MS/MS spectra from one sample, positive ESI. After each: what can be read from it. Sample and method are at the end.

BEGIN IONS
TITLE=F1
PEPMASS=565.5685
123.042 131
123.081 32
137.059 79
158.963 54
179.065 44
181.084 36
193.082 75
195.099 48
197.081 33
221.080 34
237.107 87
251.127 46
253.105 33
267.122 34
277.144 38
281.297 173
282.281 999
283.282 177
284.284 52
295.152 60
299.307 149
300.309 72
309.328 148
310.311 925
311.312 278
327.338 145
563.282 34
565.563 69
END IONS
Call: Peaks explained: 310.311 C20H40NO+, 299.307 C18H39N2O+, 282.281 C18H36NO+, 281.297 C18H37N2+. [M+H]+ of C36H72N2O2; a weak lead is N-[2-(hexadecanoylamino)ethyl]octadecanamide, CCCCCCCCCCCCCCCCCC(=O)NCCNC(=O)CCCCCCCCCCCCCCC or something close to it. (p = 0.60). Elutes at 9.2 min.
Structure candidates for C36H72N2O2 [M+H]+, most likely first: N-[2-(hexadecanoylamino)ethyl]octadecanamide, CCCCCCCCCCCCCCCCCC(=O)NCCNC(=O)CCCCCCCCCCCCCCC, p=0.60; something else, p=0.40

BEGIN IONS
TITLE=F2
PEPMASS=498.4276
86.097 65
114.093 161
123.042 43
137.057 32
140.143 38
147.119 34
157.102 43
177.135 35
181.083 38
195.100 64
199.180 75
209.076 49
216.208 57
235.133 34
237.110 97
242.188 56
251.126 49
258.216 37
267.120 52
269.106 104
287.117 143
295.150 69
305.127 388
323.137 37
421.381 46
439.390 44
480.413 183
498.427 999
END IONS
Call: Fragments with one fitting formula: 157.102 C12H13+, 86.097 C5H12N+. Commonly read as 86.097 (leucine or isoleucine immonium), though other structures fit. No confident formula. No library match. Elutes at 4.7 min.

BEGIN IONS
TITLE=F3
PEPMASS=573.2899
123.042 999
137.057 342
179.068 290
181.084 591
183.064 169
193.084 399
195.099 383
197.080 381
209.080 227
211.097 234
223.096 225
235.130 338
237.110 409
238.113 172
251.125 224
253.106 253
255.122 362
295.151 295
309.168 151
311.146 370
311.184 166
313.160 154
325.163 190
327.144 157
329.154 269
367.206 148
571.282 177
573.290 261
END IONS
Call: Tentative formulas, best first: C26H46NaO12+ (score 0.11, explains 92%). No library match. Elutes at 11.1 min.

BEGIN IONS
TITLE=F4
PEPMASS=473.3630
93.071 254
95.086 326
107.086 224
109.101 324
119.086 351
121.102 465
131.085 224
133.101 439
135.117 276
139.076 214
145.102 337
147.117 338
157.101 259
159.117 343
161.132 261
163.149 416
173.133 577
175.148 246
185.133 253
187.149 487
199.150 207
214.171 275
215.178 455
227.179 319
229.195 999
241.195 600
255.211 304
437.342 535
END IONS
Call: Mass differences fit 2 H2O to 437.342. Fragment formulas: 437.342 C30H45O2+, 241.195 C18H25+, 229.195 C17H25+, 187.149 C14H19+, 173.133 C13H17+, 121.102 C9H13+. Ion C30H49O4+, likely [M+H]+ of C30H48O4; structure open. (p = 0.73). Elutes at 6.7 min.

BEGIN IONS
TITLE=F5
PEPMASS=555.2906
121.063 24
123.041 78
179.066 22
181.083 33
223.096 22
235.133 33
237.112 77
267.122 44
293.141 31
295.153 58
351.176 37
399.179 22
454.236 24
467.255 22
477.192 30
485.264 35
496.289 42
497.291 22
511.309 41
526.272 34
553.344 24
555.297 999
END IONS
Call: Ion formula probably C30H44NaO8+. This scan alone may not settle the call. (p = 0.67). Elutes at 6.2 min.

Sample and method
Organism: Rhinoceros unicornis
Instrument: maXis
Study design: Fecal extracts from rhinoceros were analysed by LC-MS/MS before and after fecal microbiota transplant (FMT).
Run details: material: feces; extract: methanol; method: maXis C18 UHPLC positive
Dataset: SD Zoo - Rhino FMT - Maxis
Keywords: Rhino, fecal
